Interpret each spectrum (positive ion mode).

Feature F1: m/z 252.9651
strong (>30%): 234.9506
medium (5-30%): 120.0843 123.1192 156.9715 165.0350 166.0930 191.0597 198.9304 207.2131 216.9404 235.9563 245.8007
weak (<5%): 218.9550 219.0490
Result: Likely inorganic or metal-containing ion. It comes off at 1.2 min.

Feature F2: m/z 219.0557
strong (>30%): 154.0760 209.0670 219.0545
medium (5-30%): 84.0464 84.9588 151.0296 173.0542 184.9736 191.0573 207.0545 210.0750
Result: Likely calcium adduct ion: CaC7H15O5+. This scan alone may not settle the call. It comes off at 1.1 min.

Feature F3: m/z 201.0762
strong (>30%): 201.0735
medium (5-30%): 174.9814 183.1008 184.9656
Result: Likely inorganic or metal-containing ion. This scan alone may not settle the call. It comes off at 1.2 min.

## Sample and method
Organism or sample type: Homo sapiens
MS platform: maXis
Method: C18 reverse phase, ESI positive, maXis
Extract: ethanol-water 1:1
Material: facial skin swab
Clinical group: healthy
Title: Shiseido skin samples
Repository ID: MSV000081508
